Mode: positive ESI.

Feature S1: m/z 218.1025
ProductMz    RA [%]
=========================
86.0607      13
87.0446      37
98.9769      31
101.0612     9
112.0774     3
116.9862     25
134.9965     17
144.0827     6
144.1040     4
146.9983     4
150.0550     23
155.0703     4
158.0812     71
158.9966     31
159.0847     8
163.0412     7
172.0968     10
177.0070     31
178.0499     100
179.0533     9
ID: C9H16NO5+; most likely C9H15NO5 as [M+H]+. No structure assigned. Some main peaks are unassigned, so the spectrum may be mixed. It comes off at 104 s.

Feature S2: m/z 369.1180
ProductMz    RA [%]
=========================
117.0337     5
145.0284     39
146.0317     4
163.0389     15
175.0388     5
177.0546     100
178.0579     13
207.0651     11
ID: Tentatively 3-O-Feruloylquinic acid, COc1cc(C=CC(=O)OC2CC(O)(C(=O)O)CC(O)C2O)ccc1O (C17H20O9, [M+H]+). Class: Organooxygen compounds. Estimated probability 0.69. It comes off at 105 s.
Chance of each structure for C17H20O9 [M+H]+: 3-O-Feruloylquinic acid, COc1cc(C=CC(=O)OC2CC(O)(C(=O)O)CC(O)C2O)ccc1O: 69% | COc1ccc(C=CC(=O)OC2CC(O)(C(=O)O)CC(O)C2O)cc1O: 8% | 4-Feruloylquinic acid, COc1cc(C=CC(=O)OC2C(O)CC(O)(C(=O)O)CC2O)ccc1O: 4% | something else: 19%
Annotated peaks: 117.0337: C8H5O+ | 145.0284: C9H5O2+ | 163.0389: C9H7O3+ | 175.0388: C10H7O3+ | 177.0546: C10H9O3+ | 207.0651: C11H11O4+

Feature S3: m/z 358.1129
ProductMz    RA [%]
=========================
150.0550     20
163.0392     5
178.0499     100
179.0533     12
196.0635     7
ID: Likely HMBOA + O-Hex, COc1ccc2c(c1)OC(OC1OC(CO)C(O)C(O)C1O)C(=O)N2 or a close isomer (C15H19NO9, [M+H]+). Estimated probability 0.75. It comes off at 109 s.
Chance of each structure for C15H19NO9 [M+H]+: HMBOA + O-Hex, COc1ccc2c(c1)OC(OC1OC(CO)C(O)C(O)C1O)C(=O)N2: 75% | COc1ccc2c(c1)OC(C1OC(CO)C(O)C(O)C1O)C(=O)N2O: 3% | something else: 22%
Annotated peaks: 150.0550: C8H8NO2+ | 163.0392: C9H7O3+ | 178.0499: C9H8NO3+

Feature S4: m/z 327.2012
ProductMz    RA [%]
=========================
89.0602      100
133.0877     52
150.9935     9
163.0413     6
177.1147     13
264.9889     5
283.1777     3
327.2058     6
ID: [M+H]+ of C14H30O8, probably heptaethylene glycol, OCCOCCOCCOCCOCCOCCOCCO. Class: Organooxygen compounds. A better scan would help confirm this. Estimated probability 0.79. It comes off at 110 s.
Chance of each structure for C14H30O8 [M+H]+: heptaethylene glycol, OCCOCCOCCOCCOCCOCCOCCO: 79% | something else: 21%
Annotated peaks: 89.0602: C4H9O2+ from *CCOCCO | 327.2058: precursor

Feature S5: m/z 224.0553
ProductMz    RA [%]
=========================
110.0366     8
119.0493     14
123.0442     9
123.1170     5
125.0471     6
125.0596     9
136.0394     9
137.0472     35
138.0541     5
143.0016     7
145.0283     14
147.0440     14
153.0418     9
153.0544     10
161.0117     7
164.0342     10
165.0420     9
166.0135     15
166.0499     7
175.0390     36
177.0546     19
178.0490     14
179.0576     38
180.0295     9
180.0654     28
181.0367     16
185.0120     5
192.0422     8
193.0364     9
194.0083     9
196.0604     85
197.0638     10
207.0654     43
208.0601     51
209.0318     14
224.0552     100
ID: Composition C10H10NO5+; not identified further. A better scan would help confirm this. Estimated probability 0.96. It comes off at 110 s.
Chance of each structure: 6,7-dimethoxy-4H-1,4-benzoxazine-2,3-dione, COc1cc2[nH]c(=O)c(=O)oc2cc1OC as [M+H]+: 9% | 2,4-Dihydroxy-6,7-dimethoxy-2H-1,4-benzoxazin-3(4H)-one, COc1cc2c(cc1OC)N(O)C(=O)C(O)O2 as [M+H-H2O]+: 4% | 2,4-Dihydroxy-7,8-dimethoxy-2H-1,4-benzoxazin-3(4H)-one, COc1ccc2c(c1OC)OC(O)C(=O)N2O as [M+H-H2O]+: 4% | something else: 83%
Annotated peaks: 119.0493: C8H7O+ | 123.0442: C7H7O2+ | 125.0596: C7H9O2+ (C3HNO3 lost) | 136.0394: C7H6NO2+ (C3H4O3 lost) | 137.0472: C7H7NO2+• | 145.0283: C9H5O2+ (CH5NO3 lost) | 147.0440: C9H7O2+ (CH3NO3 lost) | 153.0418: C7H7NO3+• | 153.0544: C8H9O3+ (C2HNO2 lost) | 164.0342: C8H6NO3+ (C2H4O2 lost) | 165.0420: C8H7NO3+• | 166.0135: C7H4NO4+ (C3H6O lost) | 166.0499: C8H8NO3+ (C2H2O2 lost) | 179.0576: C9H9NO3+• | 180.0295: C8H6NO4+ (C2H4O lost) | 180.0654: C9H10NO3+ (CO2 lost) | 181.0367: C8H7NO4+• | 193.0364: C9H7NO4+• | 196.0604: C9H10NO4+ (CO lost) | 209.0318: C9H7NO5+• | 224.0552: precursor

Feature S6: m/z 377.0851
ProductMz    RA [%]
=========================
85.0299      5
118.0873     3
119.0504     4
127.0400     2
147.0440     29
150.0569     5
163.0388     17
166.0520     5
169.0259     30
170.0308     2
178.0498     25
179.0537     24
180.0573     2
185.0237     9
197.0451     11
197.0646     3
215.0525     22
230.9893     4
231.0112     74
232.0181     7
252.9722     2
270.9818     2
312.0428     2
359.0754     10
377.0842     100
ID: Tentatively Chlorogenic Acid, O=C(C=Cc1ccc(O)c(O)c1)OC1CC(O)(C(=O)O)CC(O)C1O (C16H18O9, [M+Na]+). Class: Organooxygen compounds. Estimated probability 0.60. It comes off at 111 s.
Chance of each structure for C16H18O9 [M+Na]+: Chlorogenic Acid, O=C(C=Cc1ccc(O)c(O)c1)OC1CC(O)(C(=O)O)CC(O)C1O: 60% | Cryptochlorogenic acid, O=C(C=Cc1ccc(O)c(O)c1)OC1C(O)CC(O)(C(=O)O)CC1O: 9% | 1-Caffeoylquinic acid, O=C(C=Cc1ccc(O)c(O)c1)OC1(C(=O)O)CC(O)C(O)C(O)C1: 3% | something else: 28%
Annotated peaks: 147.0440: C9H7O2+ | 163.0388: C9H7O3+ | 169.0259: C9H6NaO2+ | 197.0451: C9H9O5+ | 215.0525: C7H12NaO6+ | 231.0112: C6H8NaO8+ | 359.0754: C16H16NaO8+ (H2O lost) | 377.0842: precursor

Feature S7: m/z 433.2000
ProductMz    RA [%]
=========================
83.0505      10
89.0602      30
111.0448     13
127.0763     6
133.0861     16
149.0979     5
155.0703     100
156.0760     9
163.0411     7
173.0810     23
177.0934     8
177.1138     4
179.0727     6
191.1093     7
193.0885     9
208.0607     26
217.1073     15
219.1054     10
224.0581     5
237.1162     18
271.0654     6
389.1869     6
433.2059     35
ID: By mass alone: 133.0861 C6H13O3+, 127.0763 C7H11O2+, 111.0448 C6H7O2+, 89.0602 C4H9O2+. It comes off at 112 s.

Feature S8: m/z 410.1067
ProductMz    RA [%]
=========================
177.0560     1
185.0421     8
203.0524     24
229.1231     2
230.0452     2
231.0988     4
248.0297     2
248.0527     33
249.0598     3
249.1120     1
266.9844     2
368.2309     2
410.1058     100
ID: Ion formula probably C16H21NNaO10+. May be an in-source fragment. Estimated probability 0.84. It comes off at 112 s.
Annotated peaks: 185.0421: C6H10NaO5+ | 203.0524: C6H12NaO6+ | 229.1231: C15H17O2+ | 231.0988: C12H16NaO3+ | 248.0527: C10H11NNaO5+ | 410.1058: precursor

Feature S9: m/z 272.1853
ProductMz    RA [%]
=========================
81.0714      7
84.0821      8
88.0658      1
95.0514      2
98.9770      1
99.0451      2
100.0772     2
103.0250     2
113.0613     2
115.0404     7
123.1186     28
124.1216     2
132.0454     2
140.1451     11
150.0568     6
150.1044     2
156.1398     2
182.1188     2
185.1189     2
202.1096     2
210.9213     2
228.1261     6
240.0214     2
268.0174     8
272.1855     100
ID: Ion formula probably C14H26NO4+. It comes off at 114 s.

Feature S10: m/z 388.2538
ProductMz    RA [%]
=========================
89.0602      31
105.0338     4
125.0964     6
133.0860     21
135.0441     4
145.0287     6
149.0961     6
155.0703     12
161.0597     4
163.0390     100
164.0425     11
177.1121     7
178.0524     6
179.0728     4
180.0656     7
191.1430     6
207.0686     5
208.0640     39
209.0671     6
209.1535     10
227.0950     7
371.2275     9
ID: Tentatively Octaethylene glycol, OCCOCCOCCOCCOCCOCCOCCOCCO (C16H34O9, [M+NH4]+). Estimated probability 0.59. It comes off at 115 s.
Chance of each structure for C16H34O9 [M+NH4]+: Octaethylene glycol, OCCOCCOCCOCCOCCOCCOCCOCCO: 59% | something else: 41%
Annotated peaks: 89.0602: C4H9O2+ | 105.0338: C7H5O+ | 125.0964: C8H13O+ | 133.0860: C6H13O3+ | 145.0287: C9H5O2+ | 149.0961: C10H13O+ | 155.0703: C8H11O3+ | 161.0597: C10H9O2+ | 163.0390: C9H7O3+ | 177.1121: C8H17O4+ | 180.0656: C9H10NO3+ | 191.1430: C13H19O+ | 209.1535: C13H21O2+ | 371.2275: C16H35O9+ (NH3 lost)

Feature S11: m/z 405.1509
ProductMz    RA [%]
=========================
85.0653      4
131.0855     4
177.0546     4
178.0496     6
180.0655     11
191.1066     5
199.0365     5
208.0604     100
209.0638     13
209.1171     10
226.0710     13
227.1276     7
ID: Ion formula probably C16H25N2O10+. Estimated probability 0.57. It comes off at 117 s.
Chance of each structure for C16H21NO10 [M+NH4]+: COc1ccc2c(c1OC)OC(OC1OC(CO)C(O)C(O)C1O)C(=O)N2: 38% | CON1C(=O)C(OC2OC(CO)C(O)C(O)C2O)Oc2cc(CO)ccc21: 5% | something else: 57%
Annotated peaks: 178.0496: C9H8NO3+ | 180.0655: C9H10NO3+ | 191.1066: C12H15O2+ | 208.0604: C10H10NO4+ | 209.1171: C12H17O3+ | 226.0710: C10H12NO5+ | 227.1276: C12H19O4+

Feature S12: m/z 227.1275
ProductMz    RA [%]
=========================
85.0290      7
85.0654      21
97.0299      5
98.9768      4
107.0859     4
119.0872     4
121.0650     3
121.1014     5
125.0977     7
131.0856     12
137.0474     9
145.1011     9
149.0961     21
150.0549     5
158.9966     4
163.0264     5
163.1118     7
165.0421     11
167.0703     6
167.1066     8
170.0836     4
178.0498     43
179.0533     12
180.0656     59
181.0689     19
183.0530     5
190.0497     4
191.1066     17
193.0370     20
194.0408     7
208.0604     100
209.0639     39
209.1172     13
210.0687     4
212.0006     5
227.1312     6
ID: C12H19O4+; most likely C12H18O4 as [M+H]+. No structure assigned. Some main peaks are unassigned, so the spectrum may be mixed. It comes off at 118 s.

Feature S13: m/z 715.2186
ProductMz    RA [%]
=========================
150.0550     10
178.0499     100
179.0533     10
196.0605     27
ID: Ion formula probably C30H39N2O18+. Estimated probability 0.84. It comes off at 119 s.
Annotated peaks: 150.0550: C8H8NO2+ | 178.0499: C9H8NO3+ | 196.0605: C9H10NO4+

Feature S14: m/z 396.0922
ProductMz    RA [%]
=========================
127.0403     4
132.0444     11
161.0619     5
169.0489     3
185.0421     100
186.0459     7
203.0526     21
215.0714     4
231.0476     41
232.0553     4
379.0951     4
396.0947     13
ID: Likely DIMBOA + O-Hex, COc1ccc2c(c1)OC(OC1OC(CO)C(O)C(O)C1O)C(=O)N2O or a close isomer (C15H19NO10, [M+Na]+). Estimated probability 0.84. It comes off at 120 s.
Chance of each structure for C15H19NO10 [M+Na]+: DIMBOA + O-Hex, COc1ccc2c(c1)OC(OC1OC(CO)C(O)C(O)C1O)C(=O)N2O: 84% | something else: 16%
Annotated peaks: 132.0444: C8H6NO+ | 185.0421: C6H10NaO5+ | 203.0526: C6H12NaO6+ | 215.0714: C13H11O3+ | 231.0476: C7H12NaO7+ | 396.0947: precursor

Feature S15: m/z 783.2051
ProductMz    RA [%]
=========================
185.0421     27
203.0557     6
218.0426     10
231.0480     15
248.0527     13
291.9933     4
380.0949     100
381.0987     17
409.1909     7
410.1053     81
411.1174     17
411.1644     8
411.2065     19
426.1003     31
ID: Ion formula probably C31H40N2NaO20+. Another ion of the same compound would help confirm this. Estimated probability 0.54. It comes off at 120 s.
Annotated peaks: 185.0421: C6H10NaO5+ | 203.0557: C8H11O6+ | 218.0426: C9H9NNaO4+ | 231.0480: C7H12NaO7+ | 248.0527: C10H11NNaO5+ | 291.9933: C8H6NO11+ | 380.0949: C15H19NNaO9+ | 410.1053: C16H21NNaO10+ | 411.1174: C19H20N2NaO7+ | 426.1003: C16H21NNaO11+

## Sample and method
Source: Zea mays
Instrument: Q-Exactive
Health: infected
Method: Q-Exactive LC-MS/MS
Data set: 3D-Maize I
Tags: Maize, Metabolomics, LC-MS/MS
MassIVE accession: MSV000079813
